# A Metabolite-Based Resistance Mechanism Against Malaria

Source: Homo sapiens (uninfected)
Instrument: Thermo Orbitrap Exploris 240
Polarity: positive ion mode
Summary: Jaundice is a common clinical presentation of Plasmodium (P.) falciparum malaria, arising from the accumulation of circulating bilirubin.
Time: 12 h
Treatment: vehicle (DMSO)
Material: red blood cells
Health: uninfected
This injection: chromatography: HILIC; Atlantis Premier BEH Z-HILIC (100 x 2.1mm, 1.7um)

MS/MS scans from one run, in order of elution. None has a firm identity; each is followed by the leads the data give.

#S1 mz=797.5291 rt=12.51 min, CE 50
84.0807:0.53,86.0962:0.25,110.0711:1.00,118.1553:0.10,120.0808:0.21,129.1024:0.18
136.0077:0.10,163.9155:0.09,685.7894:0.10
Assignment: By mass alone: 129.1024 C6H13N2O+, 120.0808 C8H10N+, 110.0711 C5H8N3+, 86.0962 C5H12N+, 84.0807 C5H10N+. The spectrum may be mixed.

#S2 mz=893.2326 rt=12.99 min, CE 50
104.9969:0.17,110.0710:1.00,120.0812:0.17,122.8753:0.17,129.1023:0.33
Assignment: By mass alone: 129.1023 C6H13N2O+, 110.0710 C5H8N3+. The spectrum may be mixed.

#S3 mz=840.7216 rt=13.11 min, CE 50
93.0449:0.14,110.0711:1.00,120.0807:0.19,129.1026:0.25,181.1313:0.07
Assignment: By mass alone: 120.0807 C8H10N+, 110.0711 C5H8N3+, 93.0449 C5H5N2+.

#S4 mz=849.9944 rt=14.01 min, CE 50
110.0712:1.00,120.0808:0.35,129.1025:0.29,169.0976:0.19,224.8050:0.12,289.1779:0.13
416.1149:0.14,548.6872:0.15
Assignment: By mass alone: 129.1025 C6H13N2O+, 120.0808 C8H10N+, 110.0712 C5H8N3+.

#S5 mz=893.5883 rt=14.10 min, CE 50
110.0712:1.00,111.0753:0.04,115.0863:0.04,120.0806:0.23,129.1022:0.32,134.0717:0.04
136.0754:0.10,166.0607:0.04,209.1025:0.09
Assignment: By mass alone: 136.0754 C8H10NO+, 129.1022 C6H13N2O+, 120.0806 C8H10N+, 110.0712 C5H8N3+. The spectrum may be mixed.

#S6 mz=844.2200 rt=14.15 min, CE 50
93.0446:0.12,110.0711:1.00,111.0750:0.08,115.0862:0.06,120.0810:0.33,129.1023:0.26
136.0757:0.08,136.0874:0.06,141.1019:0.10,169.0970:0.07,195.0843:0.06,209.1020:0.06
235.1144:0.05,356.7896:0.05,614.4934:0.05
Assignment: By mass alone: 169.0970 C8H13N2O2+, 141.1019 C7H13N2O+, 136.0757 C8H10NO+, 129.1023 C6H13N2O+, 120.0810 C8H10N+, 115.0862 C5H11N2O+, 110.0711 C5H8N3+, 93.0446 C5H5N2+.

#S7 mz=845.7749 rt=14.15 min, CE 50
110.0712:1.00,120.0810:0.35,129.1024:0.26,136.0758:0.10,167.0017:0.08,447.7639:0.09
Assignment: By mass alone: 136.0758 C8H10NO+, 129.1024 C6H13N2O+, 120.0810 C8H10N+, 110.0712 C5H8N3+. The spectrum may be mixed.

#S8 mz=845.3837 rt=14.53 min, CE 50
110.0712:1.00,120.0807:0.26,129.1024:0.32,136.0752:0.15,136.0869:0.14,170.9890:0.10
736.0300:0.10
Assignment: By mass alone: 136.0869 C7H10N3+, 136.0752 C8H10NO+, 129.1024 C6H13N2O+, 120.0807 C8H10N+, 110.0712 C5H8N3+. The spectrum may be mixed.

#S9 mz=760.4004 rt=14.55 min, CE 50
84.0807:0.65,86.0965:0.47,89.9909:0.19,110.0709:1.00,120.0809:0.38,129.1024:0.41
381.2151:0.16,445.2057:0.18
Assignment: By mass alone: 129.1024 C6H13N2O+, 120.0809 C8H10N+, 110.0709 C5H8N3+, 86.0965 C5H12N+, 84.0807 C5H10N+.

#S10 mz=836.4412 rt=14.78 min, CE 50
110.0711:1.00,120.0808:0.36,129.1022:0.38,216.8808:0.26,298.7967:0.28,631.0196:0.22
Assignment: By mass alone: 129.1022 C6H13N2O+, 120.0808 C8H10N+, 110.0711 C5H8N3+. The spectrum may be mixed.

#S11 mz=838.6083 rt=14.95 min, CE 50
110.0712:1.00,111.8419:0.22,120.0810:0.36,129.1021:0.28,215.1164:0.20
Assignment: By mass alone: 129.1021 C6H13N2O+, 120.0810 C8H10N+, 110.0712 C5H8N3+. The spectrum may be mixed.

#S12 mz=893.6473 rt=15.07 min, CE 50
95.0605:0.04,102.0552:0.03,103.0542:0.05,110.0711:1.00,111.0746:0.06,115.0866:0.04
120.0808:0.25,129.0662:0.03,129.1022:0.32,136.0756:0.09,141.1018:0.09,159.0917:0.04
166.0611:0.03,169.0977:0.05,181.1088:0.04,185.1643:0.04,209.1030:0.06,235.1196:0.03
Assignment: By mass alone: 141.1018 C7H13N2O+, 136.0756 C8H10NO+, 129.1022 C6H13N2O+, 120.0808 C8H10N+, 110.0711 C5H8N3+. The spectrum may be mixed.

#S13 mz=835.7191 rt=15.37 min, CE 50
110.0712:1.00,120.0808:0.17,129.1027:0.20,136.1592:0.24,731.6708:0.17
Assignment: By mass alone: 120.0808 C8H10N+, 110.0712 C5H8N3+.

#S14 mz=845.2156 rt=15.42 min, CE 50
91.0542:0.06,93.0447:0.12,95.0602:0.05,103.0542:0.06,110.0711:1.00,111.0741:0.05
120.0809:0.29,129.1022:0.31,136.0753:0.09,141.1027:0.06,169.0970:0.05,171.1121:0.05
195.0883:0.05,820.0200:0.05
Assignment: By mass alone: 136.0753 C8H10NO+, 129.1022 C6H13N2O+, 120.0809 C8H10N+, 110.0711 C5H8N3+, 103.0542 C8H7+, 95.0602 C5H7N2+, 93.0447 C5H5N2+, 91.0542 C7H7+.

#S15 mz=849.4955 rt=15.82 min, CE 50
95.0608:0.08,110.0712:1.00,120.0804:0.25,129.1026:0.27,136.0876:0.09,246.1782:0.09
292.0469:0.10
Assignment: By mass alone: 120.0804 C8H10N+, 110.0712 C5H8N3+.

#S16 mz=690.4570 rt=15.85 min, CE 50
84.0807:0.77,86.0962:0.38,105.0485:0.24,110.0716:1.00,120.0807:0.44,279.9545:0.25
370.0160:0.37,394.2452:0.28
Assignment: By mass alone: 120.0807 C8H10N+, 110.0716 C5H8N3+, 86.0962 C5H12N+, 84.0807 C5H10N+. The spectrum may be mixed.

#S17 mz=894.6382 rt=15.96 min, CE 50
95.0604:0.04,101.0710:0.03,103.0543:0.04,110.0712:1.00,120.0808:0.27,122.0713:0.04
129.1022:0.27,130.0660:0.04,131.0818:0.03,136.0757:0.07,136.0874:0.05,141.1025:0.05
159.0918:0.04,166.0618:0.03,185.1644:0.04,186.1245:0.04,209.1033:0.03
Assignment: By mass alone: 141.1025 C7H13N2O+, 136.0757 C8H10NO+, 129.1022 C6H13N2O+, 120.0808 C8H10N+, 110.0712 C5H8N3+.

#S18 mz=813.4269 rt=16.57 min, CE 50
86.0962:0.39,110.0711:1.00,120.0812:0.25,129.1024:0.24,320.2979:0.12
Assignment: By mass alone: 129.1024 C6H13N2O+, 110.0711 C5H8N3+, 86.0962 C5H12N+. The spectrum may be mixed.

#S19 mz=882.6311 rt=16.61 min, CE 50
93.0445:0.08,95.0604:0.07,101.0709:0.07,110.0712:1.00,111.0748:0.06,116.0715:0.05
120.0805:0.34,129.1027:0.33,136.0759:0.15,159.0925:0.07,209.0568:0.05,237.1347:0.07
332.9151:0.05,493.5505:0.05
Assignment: By mass alone: 136.0759 C8H10NO+, 120.0805 C8H10N+, 110.0712 C5H8N3+, 101.0709 C4H9N2O+, 95.0604 C5H7N2+, 93.0445 C5H5N2+. The spectrum may be mixed.

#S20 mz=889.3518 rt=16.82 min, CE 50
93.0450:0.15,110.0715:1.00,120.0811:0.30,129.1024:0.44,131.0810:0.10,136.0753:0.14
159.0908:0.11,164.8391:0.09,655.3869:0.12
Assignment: By mass alone: 136.0753 C8H10NO+, 131.0810 C5H11N2O2+, 129.1024 C6H13N2O+, 120.0811 C8H10N+, 110.0715 C5H8N3+, 93.0450 C5H5N2+. The spectrum may be mixed.

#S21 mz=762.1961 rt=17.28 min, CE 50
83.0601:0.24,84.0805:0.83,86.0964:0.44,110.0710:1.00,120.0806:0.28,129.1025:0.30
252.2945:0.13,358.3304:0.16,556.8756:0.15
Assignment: By mass alone: 129.1025 C6H13N2O+, 120.0806 C8H10N+, 110.0710 C5H8N3+, 86.0964 C5H12N+, 84.0805 C5H10N+, 83.0601 C4H7N2+.

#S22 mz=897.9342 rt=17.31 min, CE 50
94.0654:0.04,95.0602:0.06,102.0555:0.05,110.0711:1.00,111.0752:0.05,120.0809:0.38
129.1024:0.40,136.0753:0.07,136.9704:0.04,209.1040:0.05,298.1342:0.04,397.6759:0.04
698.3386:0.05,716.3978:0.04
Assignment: By mass alone: 136.0753 C8H10NO+, 129.1024 C6H13N2O+, 120.0809 C8H10N+, 110.0711 C5H8N3+, 95.0602 C5H7N2+. The spectrum may be mixed.

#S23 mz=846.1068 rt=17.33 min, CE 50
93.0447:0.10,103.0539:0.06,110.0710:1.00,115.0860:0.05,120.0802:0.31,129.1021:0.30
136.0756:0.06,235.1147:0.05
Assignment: By mass alone: 136.0756 C8H10NO+, 129.1021 C6H13N2O+, 120.0802 C8H10N+, 110.0710 C5H8N3+, 103.0539 C8H7+, 93.0447 C5H5N2+. The spectrum may be mixed.

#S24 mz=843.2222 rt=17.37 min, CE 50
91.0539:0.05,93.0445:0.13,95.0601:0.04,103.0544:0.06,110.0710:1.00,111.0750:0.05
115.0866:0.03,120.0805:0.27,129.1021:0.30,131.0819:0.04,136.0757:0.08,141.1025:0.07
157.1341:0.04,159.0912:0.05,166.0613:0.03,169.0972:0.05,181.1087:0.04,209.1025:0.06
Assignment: By mass alone: 169.0972 C8H13N2O2+, 141.1025 C7H13N2O+, 136.0757 C8H10NO+, 129.1021 C6H13N2O+, 120.0805 C8H10N+, 110.0710 C5H8N3+, 103.0544 C8H7+, 93.0445 C5H5N2+. The spectrum may be mixed.

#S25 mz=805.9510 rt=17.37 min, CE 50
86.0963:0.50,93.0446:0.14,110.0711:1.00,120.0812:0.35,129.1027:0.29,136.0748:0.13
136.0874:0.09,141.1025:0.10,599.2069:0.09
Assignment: By mass alone: 141.1025 C7H13N2O+, 110.0711 C5H8N3+, 93.0446 C5H5N2+, 86.0963 C5H12N+.
